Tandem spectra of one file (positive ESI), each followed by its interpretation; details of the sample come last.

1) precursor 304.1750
- 113.060 : 100 C6H9O2+ (C8H17NO4 lost)
- 259.140 : 17
- 266.123 : 16
- 114.067 : 16
- 239.198 : 16
- 228.079 : 14
- 213.085 : 14
- 239.071 : 14
- 170.117 : 13 C9H16NO2+ (C5H10O4 lost)
- 288.125 : 13
- 138.052 : 13
- 208.097 : 13 C11H14NO3+ (C3H12O3 lost)
- 213.155 : 13
- 288.152 : 13
- 267.257 : 12
- 285.185 : 12
- 297.139 : 12
- 207.090 : 12
- 120.085 : 11
- 173.117 : 11 C9H17O3+ (C5H9NO3 lost)
- 135.117 : 11 C10H15+ (C4H11NO6 lost)
- 287.157 : 11
- 109.105 : 10
- 111.071 : 10
- 237.126 : 9
- 210.130 : 8
- 269.209 : 8
- 123.076 : 8
- 203.075 : 8
- 184.073 : 7
- 302.176 : 7
- 266.244 : 7
- 161.133 : 6 C12H17+ (C2H9NO6 lost)
- 289.825 : 6
Assignment: C14H26NO6+; most likely C14H22O6 as [M+NH4]+. No structure assigned. This scan alone may not settle the call. RT 276 s.
Structure candidates for C14H22O6 [M+NH4]+, most likely first: C=C(C)C(=O)OCCOCCOCCOC(=O)C(=C)C 45% | CC=CC(=O)OCCOCCOCCOC(=O)C=CC 4% | none of these 51%

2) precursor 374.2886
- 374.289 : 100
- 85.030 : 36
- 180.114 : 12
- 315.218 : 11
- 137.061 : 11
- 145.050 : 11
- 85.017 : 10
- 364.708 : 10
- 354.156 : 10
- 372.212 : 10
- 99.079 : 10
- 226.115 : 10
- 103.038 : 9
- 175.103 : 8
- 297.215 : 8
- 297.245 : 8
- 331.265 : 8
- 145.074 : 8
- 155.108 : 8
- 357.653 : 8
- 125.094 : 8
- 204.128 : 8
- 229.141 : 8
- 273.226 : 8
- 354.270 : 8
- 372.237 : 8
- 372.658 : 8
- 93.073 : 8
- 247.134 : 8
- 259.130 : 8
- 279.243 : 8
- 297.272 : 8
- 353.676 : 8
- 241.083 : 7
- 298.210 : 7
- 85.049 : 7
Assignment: Precursor loses C3H9N to 315.218. Fragments with one fitting formula: 103.038 C4H7O3+, 85.030 C4H5O2+. Tentative formulas, best first: C20H40NO5+ 0.24. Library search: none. RT 270 s.

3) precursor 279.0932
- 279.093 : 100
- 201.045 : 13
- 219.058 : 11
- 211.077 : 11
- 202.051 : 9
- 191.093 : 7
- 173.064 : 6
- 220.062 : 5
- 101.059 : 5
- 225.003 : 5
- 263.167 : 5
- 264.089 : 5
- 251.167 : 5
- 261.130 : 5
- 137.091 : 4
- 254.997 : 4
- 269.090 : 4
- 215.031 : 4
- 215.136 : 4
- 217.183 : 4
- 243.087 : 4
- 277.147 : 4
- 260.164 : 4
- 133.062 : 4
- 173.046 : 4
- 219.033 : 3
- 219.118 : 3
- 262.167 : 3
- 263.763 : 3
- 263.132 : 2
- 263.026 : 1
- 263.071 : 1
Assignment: Tentative composition C18H16OP+. This scan alone may not settle the call. RT 269 s.

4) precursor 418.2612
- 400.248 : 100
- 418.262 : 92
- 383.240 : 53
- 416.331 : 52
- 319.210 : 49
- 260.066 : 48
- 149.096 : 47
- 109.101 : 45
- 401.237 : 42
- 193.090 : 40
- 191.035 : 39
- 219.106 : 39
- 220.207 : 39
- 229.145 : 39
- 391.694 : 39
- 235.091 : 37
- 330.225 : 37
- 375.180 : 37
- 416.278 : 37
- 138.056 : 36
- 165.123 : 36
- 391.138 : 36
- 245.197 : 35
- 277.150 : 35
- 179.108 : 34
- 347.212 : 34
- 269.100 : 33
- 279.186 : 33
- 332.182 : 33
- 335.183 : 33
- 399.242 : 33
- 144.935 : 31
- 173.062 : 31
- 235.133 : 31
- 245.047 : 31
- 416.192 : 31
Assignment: Tentative composition C21H40NO5S+. This scan alone may not settle the call. RT 270 s.

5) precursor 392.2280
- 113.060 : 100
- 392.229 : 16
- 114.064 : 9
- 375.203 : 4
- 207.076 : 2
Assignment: No confident formula. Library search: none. RT 276 s.

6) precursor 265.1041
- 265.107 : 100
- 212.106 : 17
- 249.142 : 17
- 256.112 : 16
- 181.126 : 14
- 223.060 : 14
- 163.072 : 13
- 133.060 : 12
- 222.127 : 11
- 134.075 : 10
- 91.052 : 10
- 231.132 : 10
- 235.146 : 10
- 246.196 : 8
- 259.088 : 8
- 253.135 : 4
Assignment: Tentative composition C12H18NaO5+. This ion alone may not settle the call. RT 272 s.

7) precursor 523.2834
- 521.348 : 100
- 521.311 : 63
- 523.280 : 63 precursor
- 249.142 : 43
- 505.316 : 42
- 504.341 : 34
- 334.178 : 33 C17H29NNaO2S+ (C8H15NO4 lost)
- 156.079 : 32 C9H11NNa+
- 251.063 : 31
- 133.069 : 30 C6H13OS+
- 169.100 : 30
- 451.250 : 30
- 325.261 : 29
- 221.139 : 28
- 251.132 : 28 C11H23O4S+
- 273.107 : 28
- 520.752 : 28
- 153.122 : 28
- 243.209 : 28
- 266.145 : 28
- 199.149 : 27 C15H19+
- 279.083 : 26
- 310.137 : 26
- 401.099 : 26
- 99.047 : 25
- 315.158 : 25
- 329.249 : 25
- 505.254 : 25
- 507.252 : 25 C24H40N2NaO6S+ (CH4 lost)
- 112.085 : 24
- 137.061 : 24 C8H9O2+
- 185.047 : 24
- 243.091 : 24
- 278.166 : 24
- 89.058 : 23
- 165.061 : 23
Assignment: Tentative composition C25H44N2NaO6S+. This ion alone may not settle the call. RT 269 s.

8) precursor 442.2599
- 442.264 : 100 precursor
- 95.086 : 39 C7H11+
- 303.239 : 37
- 321.243 : 32
- 267.209 : 26 C20H27+ (C3H13NO5S lost)
- 322.238 : 26
- 305.247 : 23 C20H33O2+ (C3H7NO3S lost)
- 389.271 : 22
- 93.073 : 21
- 171.116 : 21 C13H15+
- 189.125 : 21
- 199.098 : 20 C10H15O4+
- 157.091 : 19
- 385.156 : 18
- 426.260 : 18
- 97.065 : 18 C6H9O+
- 167.138 : 17
- 177.149 : 17 C9H21O3+
- 217.075 : 17
- 213.024 : 17
- 123.080 : 16 C8H11O+
- 285.219 : 16 C20H29O+ (C3H11NO4S lost)
- 387.218 : 16 C20H35O5S+ (C3H5N lost)
- 85.041 : 16
- 221.153 : 16 C14H21O2+
- 122.009 : 15 C2H4NO5+
- 142.942 : 15
- 172.124 : 15
- 193.166 : 15
- 427.148 : 15
- 440.298 : 15
- 118.103 : 15
- 142.132 : 15
- 147.046 : 15 C6H11O2S+
- 202.170 : 15
- 422.119 : 15
Assignment: C23H40NO5S+; most likely C23H39NO5S as [M+H]+. No structure assigned. This scan alone may not settle the call. RT 267 s.

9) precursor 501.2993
- 501.301 : 100 precursor
- 305.248 : 28
- 323.258 : 17
- 179.048 : 15
- 173.133 : 12 C13H17+
- 162.022 : 12 C5H8NO3S+
- 189.165 : 10
- 287.240 : 9
- 464.285 : 8
- 191.142 : 8 C13H19O+
- 306.253 : 7
- 484.276 : 7 C25H42NO6S+ (NH3 lost)
- 116.017 : 7 C4H6NOS+
- 99.081 : 6 C6H11O+
- 398.274 : 6 C22H40NO3S+ (C3H5NO3 lost)
- 499.284 : 6
- 191.180 : 6 C14H23+
- 135.117 : 6 C10H15+
- 185.131 : 6 C14H17+
- 93.069 : 5 C7H9+
- 145.099 : 5 C6H13N2O2+
- 465.295 : 4
- 161.130 : 4 C7H17N2O2+
- 482.287 : 4
- 167.107 : 4 C10H15O2+
- 499.246 : 4
- 137.126 : 4
- 195.086 : 4
- 393.268 : 4
- 149.085 : 3
- 483.236 : 3
- 107.087 : 3 C8H11+
- 174.137 : 3
- 175.109 : 3 C7H15N2O3+
- 189.123 : 3 C8H17N2O3+
- 206.076 : 3
Assignment: C25H45N2O6S+; most likely C25H44N2O6S as [M+H]+. No structure assigned. RT 268 s.
Structure candidates for C25H44N2O6S [M+H]+, most likely first: CCCCCCCCCCC=CC=CC(SCC(N)C(=O)NCC(=O)O)C(O)CCCC(=O)O 38% | none of these 62%

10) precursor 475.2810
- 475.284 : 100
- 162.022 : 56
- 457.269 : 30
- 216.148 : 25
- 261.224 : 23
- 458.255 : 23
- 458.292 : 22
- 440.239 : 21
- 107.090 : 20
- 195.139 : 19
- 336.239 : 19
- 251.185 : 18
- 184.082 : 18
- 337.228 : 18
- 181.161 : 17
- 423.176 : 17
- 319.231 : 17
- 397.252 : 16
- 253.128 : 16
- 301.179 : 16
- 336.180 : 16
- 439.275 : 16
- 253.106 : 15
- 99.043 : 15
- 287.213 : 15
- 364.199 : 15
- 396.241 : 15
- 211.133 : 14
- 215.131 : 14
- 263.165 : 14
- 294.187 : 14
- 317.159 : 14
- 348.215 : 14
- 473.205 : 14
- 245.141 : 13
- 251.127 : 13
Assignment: Precursor loses NH3 to 458.255, H2O to 457.269. Tentative formulas, best first: C26H39N2O6+ 0.54; C23H43N2O6S+ 0.21. Assuming C26H39N2O6+: peaks explained: 458.255 C26H36NO6+, 457.269 C26H37N2O5+, 440.239 C26H34NO5+, 397.252 C24H33N2O3+, 396.241 C21H34NO6+, 348.215 C20H30NO4+, 337.228 C22H29N2O+, 336.239 C16H34NO6+, 336.180 C18H26NO5+, 294.187 C20H24NO+, 287.213 C18H27N2O+, 263.165 C16H23O3+, 261.224 C18H29O+, 253.106 C13H17O5+, 251.185 C12H27O5+, 211.133 C12H19O3+, 195.139 C12H19O2+, 184.082 C5H14NO6+, 99.043 C5H7O2+. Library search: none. RT 265 s.

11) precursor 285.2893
- 240.232 : 100 C15H30NO+ (C2H7N lost)
- 285.289 : 95 precursor
- 241.234 : 15
- 191.120 : 6
- 240.302 : 6
- 269.211 : 6
- 128.107 : 5 C7H14NO+ (C10H23N lost)
- 155.137 : 5
- 167.099 : 5
- 164.200 : 4
- 195.097 : 4
- 238.747 : 4
- 199.078 : 4
- 251.205 : 4
- 139.052 : 4
- 188.123 : 4
- 195.141 : 4
- 267.274 : 4
- 107.090 : 4
- 106.085 : 4
- 122.099 : 4
- 207.032 : 4
- 267.075 : 4
- 268.196 : 4
- 277.067 : 4
- 215.139 : 3
- 227.234 : 3
- 239.132 : 3
- 245.071 : 3
- 267.199 : 3
- 188.150 : 3
- 239.160 : 3
- 241.175 : 3
- 98.972 : 3
- 184.167 : 3
- 183.173 : 3
Assignment: Tentative composition C17H37N2O+. RT 279 s.
Structure candidates for C17H36N2O [M+H]+, most likely first: N-[3-(Dimethylamino)propyl]dodecanamide, CCCCCCCCCCCC(=O)NCCCN(C)C 12% | N-[2-(dimethylamino)ethyl]tridecanamide, CCCCCCCCCCCCC(=O)NCCN(C)C 7% | none of these 81%

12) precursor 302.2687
- 113.060 : 100 C6H9O2+ (C11H27NO lost)
- 266.247 : 82 C17H32NO+ (2 H2O lost)
- 302.269 : 31 precursor
- 284.261 : 26 C17H34NO2+ (H2O lost)
- 236.239 : 20 C16H30N+ (CH6O3 lost)
- 267.251 : 20
- 109.106 : 19
- 137.061 : 16
- 264.233 : 16
- 287.148 : 13
- 83.051 : 11
- 91.052 : 11
- 175.148 : 10
- 85.065 : 9 C5H9O+
- 88.050 : 9
- 252.909 : 9
- 285.264 : 9
- 183.174 : 9 C12H23O+ (C5H13NO2 lost)
- 201.202 : 8
- 234.236 : 8
- 293.132 : 8
- 199.106 : 8
- 211.159 : 8
- 248.253 : 8
- 182.089 : 8
- 245.134 : 8
- 268.228 : 8 C16H30NO2+ (CH6O lost)
- 285.235 : 8
- 238.253 : 7 C16H32N+ (CH2O2 + H2O lost)
- 246.214 : 7
- 179.142 : 7
- 283.193 : 7
- 86.932 : 7
- 249.186 : 7
- 264.198 : 7
- 266.041 : 7
Assignment: Tentative composition C17H36NO3+. RT 274 s.

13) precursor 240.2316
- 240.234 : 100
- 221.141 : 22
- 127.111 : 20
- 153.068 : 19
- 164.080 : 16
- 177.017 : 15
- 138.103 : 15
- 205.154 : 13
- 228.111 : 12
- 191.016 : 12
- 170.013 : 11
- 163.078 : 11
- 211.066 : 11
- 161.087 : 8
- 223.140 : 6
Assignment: Tentative composition C15H30NO+. This scan alone may not settle the call. RT 280 s.

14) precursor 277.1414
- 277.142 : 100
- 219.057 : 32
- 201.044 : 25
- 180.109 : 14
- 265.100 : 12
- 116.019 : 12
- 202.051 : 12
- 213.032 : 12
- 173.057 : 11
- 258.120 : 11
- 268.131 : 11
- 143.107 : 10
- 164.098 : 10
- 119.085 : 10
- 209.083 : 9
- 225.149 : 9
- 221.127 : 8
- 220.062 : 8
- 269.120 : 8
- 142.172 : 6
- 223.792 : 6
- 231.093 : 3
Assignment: Tentative composition C14H22NaO4+. This ion alone may not settle the call. RT 268 s.

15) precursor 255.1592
- 255.159 : 100 precursor
- 195.137 : 85 C12H19O2+ (C2H4O2 lost)
- 196.141 : 39
- 109.102 : 29 C8H13+ (C6H10O4 lost)
- 191.141 : 20 C13H19O+ (CH2O2 + H2O lost)
- 163.072 : 19
- 137.093 : 13
- 207.032 : 13
- 152.156 : 13
- 175.149 : 11 C13H19+ (CH4O4 lost)
- 165.133 : 11
- 247.084 : 11
- 150.111 : 10
- 237.187 : 10
- 200.091 : 9
- 139.076 : 9 C8H11O2+ (C6H12O2 lost)
- 149.144 : 9
- 159.161 : 9
- 181.083 : 9
- 201.126 : 9 C14H17O+ (3 H2O lost)
- 239.160 : 9
- 151.152 : 8
- 209.155 : 8 C13H21O2+ (CH2O2 lost)
- 235.048 : 8
- 237.151 : 8 C14H21O3+ (H2O lost)
- 169.087 : 8 C9H13O3+ (C5H10O lost)
- 178.996 : 8
- 135.082 : 8 C9H11O+ (C5H12O3 lost)
- 151.108 : 8
- 239.123 : 8
- 239.188 : 7
- 192.145 : 7
- 194.164 : 7
- 193.144 : 7
- 199.098 : 7 C10H15O4+ (C4H8 lost)
- 239.080 : 7
Assignment: Tentative composition C14H23O4+. RT 268 s.

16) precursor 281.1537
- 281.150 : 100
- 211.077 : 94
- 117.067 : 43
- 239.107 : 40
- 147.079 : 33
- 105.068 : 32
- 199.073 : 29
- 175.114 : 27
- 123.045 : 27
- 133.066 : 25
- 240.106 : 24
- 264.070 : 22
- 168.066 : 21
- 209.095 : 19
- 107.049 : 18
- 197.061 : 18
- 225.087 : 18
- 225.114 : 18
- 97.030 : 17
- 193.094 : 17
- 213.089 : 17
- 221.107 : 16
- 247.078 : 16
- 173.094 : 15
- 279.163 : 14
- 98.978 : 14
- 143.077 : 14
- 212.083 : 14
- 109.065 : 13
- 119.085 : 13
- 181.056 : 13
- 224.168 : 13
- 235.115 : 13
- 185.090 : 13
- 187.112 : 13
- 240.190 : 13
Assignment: Tentative composition C19H21O2+. RT 273 s.

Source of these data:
Source: Homo sapiens
Mass spectrometer: maXis
Preparation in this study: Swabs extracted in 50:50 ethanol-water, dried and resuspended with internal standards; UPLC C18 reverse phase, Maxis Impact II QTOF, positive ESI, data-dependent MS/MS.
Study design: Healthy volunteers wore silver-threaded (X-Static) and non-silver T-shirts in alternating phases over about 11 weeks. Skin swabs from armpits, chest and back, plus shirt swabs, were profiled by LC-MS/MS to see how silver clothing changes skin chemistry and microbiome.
Sample: method: reverse phase C18, positive ESI, Maxis Impact II; material: skin swab, armpit; clinical group: healthy; time: Week 8
Data set: Lululemon clothes study
